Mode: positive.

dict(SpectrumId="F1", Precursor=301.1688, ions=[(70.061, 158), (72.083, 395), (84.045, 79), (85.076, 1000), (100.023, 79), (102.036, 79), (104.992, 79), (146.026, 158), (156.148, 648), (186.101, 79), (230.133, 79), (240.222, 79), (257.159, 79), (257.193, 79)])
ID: By mass alone: 156.148 C8H18N3+, 85.076 C4H9N2+, 84.045 C4H6NO+. No confident formula. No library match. Retention time: 7.7 min.

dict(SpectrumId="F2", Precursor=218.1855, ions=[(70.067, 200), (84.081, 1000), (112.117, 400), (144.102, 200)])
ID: Ion C10H24N3O2+, likely [M+H]+ of C10H23N3O2; structure open. Estimated probability 0.85. Retention time: 7.7 min.
Peak formulas, by exact mass: 84.081 C5H10N+ | 144.102 C7H14NO2+ (C3H10N2 lost)
Structure candidates for C10H23N3O2 [M+H]+, most likely first: Spermic acid 1, NCCCNCCCCNCCC(=O)O, p=0.10 | 3-hydroxypropionyl spermidine, NCCCNCCCCNC(=O)CCO, p=0.08 | none of these, p=0.82

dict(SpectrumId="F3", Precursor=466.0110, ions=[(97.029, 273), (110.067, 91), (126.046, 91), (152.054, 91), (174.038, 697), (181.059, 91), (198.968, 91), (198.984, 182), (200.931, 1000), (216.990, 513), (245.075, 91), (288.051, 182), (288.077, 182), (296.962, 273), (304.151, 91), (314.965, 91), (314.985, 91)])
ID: Ion formula C10H15N5NaO11P2+; adduct and structure open. Likely class: Purine nucleotides. Estimated probability 0.97. Retention time: 7.7 min.
Peak formulas, by exact mass: 97.029 C5H5O2+ | 110.067 C3H9N3Na+ | 288.051 C8H11N5O5P+

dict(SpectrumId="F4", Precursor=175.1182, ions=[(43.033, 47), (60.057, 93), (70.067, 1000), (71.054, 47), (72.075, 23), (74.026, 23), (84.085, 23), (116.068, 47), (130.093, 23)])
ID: Ion formula C6H15N4O2+; adduct and structure open. A better scan would help confirm this. Some main peaks are unassigned, so the spectrum may be mixed. Retention time: 7.7 min.

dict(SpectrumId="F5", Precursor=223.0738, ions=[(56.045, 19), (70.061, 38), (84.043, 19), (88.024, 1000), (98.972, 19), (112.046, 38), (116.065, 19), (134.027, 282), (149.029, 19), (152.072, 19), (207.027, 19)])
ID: Tentative composition C7H15N2O4S+. The call may need more than this one scan. Some main peaks are unassigned, so the spectrum may be mixed. Retention time: 7.7 min.

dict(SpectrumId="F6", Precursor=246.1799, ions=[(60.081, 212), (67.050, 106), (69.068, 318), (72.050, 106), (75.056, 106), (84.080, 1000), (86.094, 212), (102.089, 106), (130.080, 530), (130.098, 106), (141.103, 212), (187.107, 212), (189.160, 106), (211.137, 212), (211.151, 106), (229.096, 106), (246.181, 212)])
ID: Ion formula C11H24N3O3+; adduct and structure open. Likely class: Carboxylic acids and derivatives. A better scan would help confirm this. Estimated probability 0.98. Retention time: 7.7 min.
Peak formulas, by exact mass: 60.081 C3H10N+ | 75.056 C2H7N2O+ | 84.080 C5H10N+ | 130.098 C5H12N3O+ | 141.103 C7H13N2O+ | 187.107 C8H15N2O3+ (C3H9N lost) | 189.160 C9H21N2O2+ (C2H3NO lost) | 246.181 C11H24N3O3+ precursor
Structure candidates for C11H24N3O3 [M]+, most likely first: C[N+](C)(C)CC(=O)NCCCCC(N)C(=O)O, p=0.25 | C[N+](C)(C)CC(=O)NC(CCCCN)C(=O)O (in silico), p=0.06 | none of these, p=0.69

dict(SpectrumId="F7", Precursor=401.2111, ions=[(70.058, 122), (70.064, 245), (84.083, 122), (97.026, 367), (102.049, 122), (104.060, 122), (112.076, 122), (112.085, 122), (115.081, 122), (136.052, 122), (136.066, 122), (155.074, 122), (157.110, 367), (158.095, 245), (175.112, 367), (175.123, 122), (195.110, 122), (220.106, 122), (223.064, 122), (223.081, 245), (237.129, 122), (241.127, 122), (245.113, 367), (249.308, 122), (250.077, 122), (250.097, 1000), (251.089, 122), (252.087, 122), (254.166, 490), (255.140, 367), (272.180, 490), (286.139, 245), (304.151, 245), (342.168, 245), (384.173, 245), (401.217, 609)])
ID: By mass alone: 70.064 C4H8N+. Commonly read as 70.064 (proline immonium), though other structures fit. No confident formula. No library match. Retention time: 7.7 min.

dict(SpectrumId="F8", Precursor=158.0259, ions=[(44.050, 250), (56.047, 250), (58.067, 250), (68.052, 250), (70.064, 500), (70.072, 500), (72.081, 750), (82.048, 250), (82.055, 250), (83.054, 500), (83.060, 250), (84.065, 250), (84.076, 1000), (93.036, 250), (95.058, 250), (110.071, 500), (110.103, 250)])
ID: By mass alone: 70.064 C4H8N+, 44.050 C2H6N+. Commonly read as 70.064 (proline immonium), though other structures fit. No confident formula. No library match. The spectrum may be mixed. Retention time: 7.7 min.

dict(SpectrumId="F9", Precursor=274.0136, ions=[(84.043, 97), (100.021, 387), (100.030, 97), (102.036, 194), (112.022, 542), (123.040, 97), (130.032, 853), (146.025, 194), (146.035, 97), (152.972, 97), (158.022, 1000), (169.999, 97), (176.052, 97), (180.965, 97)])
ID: Tentative formulas, best first: C6H13NO7PS+ (79% of fragment height). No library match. The spectrum may be mixed. Retention time: 7.7 min.

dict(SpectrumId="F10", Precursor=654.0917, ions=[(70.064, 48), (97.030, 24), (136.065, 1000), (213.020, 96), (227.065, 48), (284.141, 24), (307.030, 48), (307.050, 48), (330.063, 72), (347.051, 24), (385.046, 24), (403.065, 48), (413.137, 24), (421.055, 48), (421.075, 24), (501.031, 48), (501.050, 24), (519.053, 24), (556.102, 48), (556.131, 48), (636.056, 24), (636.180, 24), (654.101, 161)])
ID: Ion C19H26N7O15P2+, likely [M+H]+ of C19H25N7O15P2; structure open. Estimated probability 0.73. Retention time: 7.8 min.
Peak formulas, by exact mass: 70.064 C4H8N+ | 654.101 C19H26N7O15P2+ precursor
Structure candidates for C19H25N7O15P2 [M+H]+, most likely first: Nc1ncnc2c1ncn2C1OC(COP(=O)(O)O)C(OP(=O)(O)OCC2OC(n3ccc(=O)[nH]c3=O)C(O)C2O)C1O, p=0.08 | Nc1ncnc2c1ncn2C1OC(CO)C(OP(=O)(O)OCC2OC(n3ccc(=O)[nH]c3=O)C(O)C2OP(=O)(O)O)C1O, p=0.08 | none of these, p=0.84

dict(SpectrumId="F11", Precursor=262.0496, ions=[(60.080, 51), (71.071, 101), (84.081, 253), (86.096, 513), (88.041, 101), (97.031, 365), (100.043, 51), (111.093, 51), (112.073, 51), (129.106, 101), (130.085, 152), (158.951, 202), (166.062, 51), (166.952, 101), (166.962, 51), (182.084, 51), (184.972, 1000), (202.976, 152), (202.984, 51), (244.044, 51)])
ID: Mass differences fit C3H9N to 202.976. By mass alone: 111.093 C6H11N2+, 86.096 C5H12N+, 84.081 C5H10N+, 60.080 C3H10N+. Commonly read as 86.096 (leucine or isoleucine immonium), 84.081 (lysine or pipecolate immonium), though other structures fit. No confident formula. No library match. Retention time: 7.8 min.

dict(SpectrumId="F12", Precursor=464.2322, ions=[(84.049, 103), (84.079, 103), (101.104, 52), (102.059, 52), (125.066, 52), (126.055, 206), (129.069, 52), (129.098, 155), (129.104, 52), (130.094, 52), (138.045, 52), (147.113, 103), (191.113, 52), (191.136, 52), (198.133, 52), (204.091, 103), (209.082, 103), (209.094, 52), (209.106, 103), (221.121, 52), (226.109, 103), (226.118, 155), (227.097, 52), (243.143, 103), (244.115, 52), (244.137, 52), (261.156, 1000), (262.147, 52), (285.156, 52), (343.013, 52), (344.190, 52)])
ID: Mass differences fit C8H13NO5 to 261.156. By mass alone: 84.079 C5H10N+. No confident formula. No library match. Retention time: 7.8 min.

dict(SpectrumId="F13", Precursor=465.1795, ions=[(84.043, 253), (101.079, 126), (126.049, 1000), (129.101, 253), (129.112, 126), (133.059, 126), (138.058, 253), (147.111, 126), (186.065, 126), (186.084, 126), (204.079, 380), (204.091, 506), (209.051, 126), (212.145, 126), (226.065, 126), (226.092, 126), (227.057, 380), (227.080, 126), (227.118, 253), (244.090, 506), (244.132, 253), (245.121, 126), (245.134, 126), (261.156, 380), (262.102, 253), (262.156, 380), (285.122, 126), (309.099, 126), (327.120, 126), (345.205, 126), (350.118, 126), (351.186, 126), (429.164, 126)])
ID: Tentative composition C17H29N4O11+. A better scan would help confirm this. Estimated probability 0.74. The spectrum may be mixed. Retention time: 7.8 min.
Peak formulas, by exact mass: 84.043 C4H6NO+ | 129.101 C6H13N2O+ | 129.112 C5H13N4+ | 147.111 C6H15N2O2+ | 186.065 C10H8N3O+ | 204.079 C15H10N+ | 209.051 C4H9N4O6+ | 212.145 C15H18N+ | 226.092 C7H16NO7+ | 227.080 C13H11N2O2+ | 227.118 C14H15N2O+ | 244.132 C15H18NO2+ | 261.156 C10H21N4O4+ | 262.102 C9H16N3O6+ | 285.122 C16H17N2O3+ | 309.099 C15H17O7+ | 327.120 C14H19N2O7+ | 350.118 C12H20N3O9+ | 351.186 C13H27N4O7+ | 429.164 C17H25N4O9+ (2 H2O lost)

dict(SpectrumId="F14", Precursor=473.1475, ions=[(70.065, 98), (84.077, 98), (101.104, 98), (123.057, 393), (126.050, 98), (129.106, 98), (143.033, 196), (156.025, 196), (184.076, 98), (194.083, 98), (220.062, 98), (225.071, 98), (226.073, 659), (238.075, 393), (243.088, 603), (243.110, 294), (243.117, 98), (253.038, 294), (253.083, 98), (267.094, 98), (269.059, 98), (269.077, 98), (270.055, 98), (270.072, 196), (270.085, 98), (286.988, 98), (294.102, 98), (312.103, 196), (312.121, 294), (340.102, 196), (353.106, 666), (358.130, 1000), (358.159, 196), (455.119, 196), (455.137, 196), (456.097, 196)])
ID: Mass differences fit H2O to 455.137, C8H13NO5 to 270.072. By mass alone: 70.065 C4H8N+. Tentative formulas, best first: C28H22N2NaO4+ (92% of fragment height). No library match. Retention time: 7.8 min.

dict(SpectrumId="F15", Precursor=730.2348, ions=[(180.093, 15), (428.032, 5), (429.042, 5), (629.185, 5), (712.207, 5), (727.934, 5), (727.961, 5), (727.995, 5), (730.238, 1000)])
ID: Tentative composition C26H45NNaO21+. A better scan would help confirm this. Estimated probability 0.70. Retention time: 7.8 min.
Peak formulas, by exact mass: 428.032 C12H14NO16+ | 629.185 C22H38NaO19+ | 730.238 C26H45NNaO21+ precursor
Structure candidates for C26H45NO21 [M+Na]+, most likely first: CC(=O)NC1C(OC2C(CO)OC(OC3C(CO)OC(OC4C(CO)OC(O)C(O)C4O)C(O)C3O)C(O)C2O)OC(CO)C(O)C1O, p=0.05 | CC(=O)NC1C(OC2C(OCC3OC(O)C(O)C(OC4OC(CO)C(O)C(O)C4O)C3O)OC(CO)C(O)C2O)OC(CO)C(O)C1O, p=0.04 | Man3GlcNAc, CC(=O)NC1C(O)OC(CO)C(OC2OC(COC3OC(CO)C(O)C(O)C3O)C(O)C(OC3OC(CO)C(O)C(O)C3O)C2O)C1O, p=0.03 | beta-GalpNAc-(1->3)-Galp-(1->4)-Galp-(1->4)-Glcp, CC(=O)NC1C(OC2C(O)C(CO)OC(OC3C(CO)OC(OC4C(CO)OC(O)C(O)C4O)C(O)C3O)C2O)OC(CO)C(O)C1O, p=0.03 | none of these, p=0.85

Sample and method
Source: Homo sapiens
Mass spectrometer: ABI Sciex 6600 TripleTOF
Genotype: circLARP2 knockout
Material: Cultured cells
Strain: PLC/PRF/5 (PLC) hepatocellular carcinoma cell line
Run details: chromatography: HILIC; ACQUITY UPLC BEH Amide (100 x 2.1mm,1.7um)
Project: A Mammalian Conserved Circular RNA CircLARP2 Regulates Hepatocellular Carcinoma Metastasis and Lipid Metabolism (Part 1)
